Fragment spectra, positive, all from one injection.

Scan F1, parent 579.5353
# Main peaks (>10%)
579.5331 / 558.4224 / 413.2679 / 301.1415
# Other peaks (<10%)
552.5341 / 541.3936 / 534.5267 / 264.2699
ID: Ranked ion formulas (unconfirmed): C37H71O4+ (33% of fragment height). RT 7.8 min.

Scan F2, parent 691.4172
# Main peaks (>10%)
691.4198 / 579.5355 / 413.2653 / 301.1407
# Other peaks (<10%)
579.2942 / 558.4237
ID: Ion formula probably C40H60NaO8+. RT 7.8 min.
Peaks:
- m/z 691.4198 C40H60NaO8+ (precursor)
- m/z 579.2942 C32H44NaO8+
- m/z 413.2653 C24H38NaO4+
- m/z 301.1407 C16H22NaO4+

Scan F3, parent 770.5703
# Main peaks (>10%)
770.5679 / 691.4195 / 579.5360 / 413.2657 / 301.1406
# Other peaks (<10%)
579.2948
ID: Ion formula probably C43H81NO8P+. RT 7.8 min.
Peaks:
- m/z 770.5679 C43H81NO8P+ (precursor)
- m/z 579.5360 C37H71O4+
- m/z 413.2657 C19H42O7P+
- m/z 301.1406 C11H26O7P+

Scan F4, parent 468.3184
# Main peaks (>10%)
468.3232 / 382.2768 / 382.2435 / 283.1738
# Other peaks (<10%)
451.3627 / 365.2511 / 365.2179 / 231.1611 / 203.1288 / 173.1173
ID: Small ions: 173.1173 C9H17O3+. RT 7.8 min.

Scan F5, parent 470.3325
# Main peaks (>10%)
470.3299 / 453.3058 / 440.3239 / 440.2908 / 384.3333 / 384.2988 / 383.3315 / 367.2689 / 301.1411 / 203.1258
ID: Losses from the precursor: NH3 to 453.3058, C3H2O3 to 384.3333. RT 7.9 min.

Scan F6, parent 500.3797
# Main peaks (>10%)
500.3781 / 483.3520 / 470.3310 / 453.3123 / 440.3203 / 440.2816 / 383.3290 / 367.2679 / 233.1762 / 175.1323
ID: Ion formula probably C24H54NO9+. This spectrum alone may not be enough to confirm it. RT 7.9 min.
Peaks:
- m/z 500.3781 C24H54NO9+ (precursor)
- m/z 483.3520 C24H51O9+
- m/z 470.3310 C22H48NO9+
- m/z 440.3203 C21H46NO8+
- m/z 367.2679 C18H39O7+
- m/z 233.1762 C15H23NO+•
- m/z 175.1323 C9H19O3+

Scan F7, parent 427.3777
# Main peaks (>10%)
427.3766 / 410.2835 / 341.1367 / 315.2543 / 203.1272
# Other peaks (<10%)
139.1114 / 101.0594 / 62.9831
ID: C26H51O4+; most likely C26H50O4 as [M+H]+. No structure assigned. RT 8.0 min.

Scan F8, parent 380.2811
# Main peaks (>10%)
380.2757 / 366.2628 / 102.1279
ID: Ion formula probably C22H38NO4+. This scan alone may not settle the call. RT 8.0 min.
Peaks:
- m/z 380.2757 C22H38NO4+ (precursor)
- m/z 366.2628 C21H36NO4+
- m/z 102.1279 C6H16N+

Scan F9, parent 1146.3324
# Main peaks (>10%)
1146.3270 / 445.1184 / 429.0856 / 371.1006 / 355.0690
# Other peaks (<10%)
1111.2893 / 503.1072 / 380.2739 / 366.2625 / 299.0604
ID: Reads as siloxane background ion. RT 8.0 min.

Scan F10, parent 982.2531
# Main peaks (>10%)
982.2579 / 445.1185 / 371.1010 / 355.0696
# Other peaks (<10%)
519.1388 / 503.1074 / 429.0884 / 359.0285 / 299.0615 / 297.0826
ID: Reads as siloxane background ion. RT 8.2 min.

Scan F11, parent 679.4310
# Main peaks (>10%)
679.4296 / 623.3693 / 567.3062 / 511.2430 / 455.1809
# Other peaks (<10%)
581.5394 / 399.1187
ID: Ranked ion formulas (unconfirmed): C40H59N2O7+ (89% of fragment height). Losses from the precursor: C4H8 to 623.3693. RT 8.3 min.

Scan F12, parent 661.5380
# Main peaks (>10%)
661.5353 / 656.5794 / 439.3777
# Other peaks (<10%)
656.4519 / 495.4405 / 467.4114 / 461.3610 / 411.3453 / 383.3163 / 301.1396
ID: Ion formula C39H74NaO6+; adduct and structure open. Class: Glycerolipids. RT 8.7 min.
Peaks:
- m/z 661.5353 C39H74NaO6+ (precursor)
- m/z 467.4114 C29H55O4+
- m/z 461.3610 C27H50NaO4+
- m/z 383.3163 C23H43O4+

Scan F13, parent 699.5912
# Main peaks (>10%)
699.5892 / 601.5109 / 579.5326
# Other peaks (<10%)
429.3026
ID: Reads as inorganic or metal-containing ion. RT 9.0 min.

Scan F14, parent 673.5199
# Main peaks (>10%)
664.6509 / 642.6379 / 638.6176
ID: Reads as inorganic or metal-containing ion. RT 9.2 min.

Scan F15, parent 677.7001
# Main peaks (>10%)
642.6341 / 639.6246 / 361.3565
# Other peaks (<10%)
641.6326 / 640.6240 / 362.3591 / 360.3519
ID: Reads as inorganic or metal-containing ion. RT 9.2 min.

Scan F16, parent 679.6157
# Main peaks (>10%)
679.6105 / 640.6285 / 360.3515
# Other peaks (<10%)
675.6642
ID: Reads as inorganic or metal-containing ion. RT 9.3 min.

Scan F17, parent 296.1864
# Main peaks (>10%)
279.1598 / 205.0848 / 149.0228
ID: [M+NH4]+ of C16H22O4; probably Dibutyl phthalate, CCCCOC(=O)c1ccccc1C(=O)OCCCC or a near isomer. Class: Benzene and substituted derivatives. RT 10.4 min.
Peaks:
- m/z 279.1598 C16H23O4+
- m/z 149.0228 C8H5O3+
Chance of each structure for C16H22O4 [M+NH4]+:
- Dibutyl phthalate, CCCCOC(=O)c1ccccc1C(=O)OCCCC: 45%
- Diisobutyl phthalate, CC(C)COC(=O)c1ccccc1C(=O)OCC(C)C: 3%
- none of these: 52%

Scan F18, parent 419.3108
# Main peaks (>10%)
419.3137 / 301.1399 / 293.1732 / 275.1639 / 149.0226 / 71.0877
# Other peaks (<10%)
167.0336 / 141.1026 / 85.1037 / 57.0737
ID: Small ions: 141.1026 C7H13N2O+. RT 10.8 min.

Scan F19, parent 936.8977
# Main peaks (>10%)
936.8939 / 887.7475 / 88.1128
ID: Ion formula probably C59H118NO6+. Some main peaks are unassigned, so the spectrum may be mixed. RT 10.9 min.

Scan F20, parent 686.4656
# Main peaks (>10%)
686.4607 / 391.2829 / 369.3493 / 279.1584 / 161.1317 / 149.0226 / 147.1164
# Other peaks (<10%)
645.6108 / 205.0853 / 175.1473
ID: Ranked ion formulas (unconfirmed): C40H64NO8+ (87% of fragment height). Small ions: 161.1317 C12H17+, 147.1164 C11H15+. RT 11.1 min.

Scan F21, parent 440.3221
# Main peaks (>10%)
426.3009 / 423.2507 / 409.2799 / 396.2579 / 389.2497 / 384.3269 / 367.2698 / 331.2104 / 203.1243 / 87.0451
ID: Losses from the precursor: CH5N to 409.2799. RT 11.2 min.

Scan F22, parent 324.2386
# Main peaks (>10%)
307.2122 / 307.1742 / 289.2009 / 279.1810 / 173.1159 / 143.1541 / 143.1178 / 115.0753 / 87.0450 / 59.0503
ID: Ranked ion formulas (unconfirmed): C16H30N5O2+ (59% of fragment height). Losses from the precursor: NH3 to 307.2122, H2O + NH3 to 289.2009, C2H7N to 279.1810. Small ions: 143.1541 C8H19N2+, 143.1178 C7H15N2O+, 115.0753 C6H11O2+. RT 11.3 min.

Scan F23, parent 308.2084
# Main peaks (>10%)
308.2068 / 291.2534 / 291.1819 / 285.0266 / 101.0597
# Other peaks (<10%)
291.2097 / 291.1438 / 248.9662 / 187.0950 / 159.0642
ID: Ion formula probably C14H30NO6+. This spectrum alone may not be enough to confirm it. RT 12.2 min.

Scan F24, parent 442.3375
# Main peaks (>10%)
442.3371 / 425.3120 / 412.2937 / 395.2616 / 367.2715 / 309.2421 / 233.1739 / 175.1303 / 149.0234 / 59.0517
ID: Losses from the precursor: NH3 to 425.3120. RT 12.7 min.

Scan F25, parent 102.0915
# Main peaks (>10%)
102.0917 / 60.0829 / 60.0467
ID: Ion formula probably C5H12NO+. Some main peaks are unassigned, so the spectrum may be mixed. RT 16.5 min.

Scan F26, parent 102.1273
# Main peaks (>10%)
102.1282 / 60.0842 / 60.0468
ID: Ion formula probably C6H16N+. Some main peaks are unassigned, so the spectrum may be mixed. RT 16.8 min.

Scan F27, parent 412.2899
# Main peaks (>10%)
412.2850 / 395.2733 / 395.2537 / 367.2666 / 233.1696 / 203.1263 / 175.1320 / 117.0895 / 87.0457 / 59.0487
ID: Losses from the precursor: CH3NO to 367.2666. Small ions: 59.0487 C3H7O+. RT 17.0 min.

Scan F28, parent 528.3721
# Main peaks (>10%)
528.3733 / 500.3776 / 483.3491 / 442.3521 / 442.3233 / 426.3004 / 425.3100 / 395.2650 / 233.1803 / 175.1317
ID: Losses from the precursor: CO to 500.3776, CH3NO to 483.3491. RT 17.0 min.

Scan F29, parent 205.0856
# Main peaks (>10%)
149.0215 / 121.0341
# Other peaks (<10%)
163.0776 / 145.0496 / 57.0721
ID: Ion formula probably C12H13O3+. This scan alone may not settle the call. Some main peaks are unassigned, so the spectrum may be mixed. RT 17.9 min.

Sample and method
Species: Mus musculus
Sample metadata: material: lipid standards; method: QTOF positive mode; run type: standard
Project: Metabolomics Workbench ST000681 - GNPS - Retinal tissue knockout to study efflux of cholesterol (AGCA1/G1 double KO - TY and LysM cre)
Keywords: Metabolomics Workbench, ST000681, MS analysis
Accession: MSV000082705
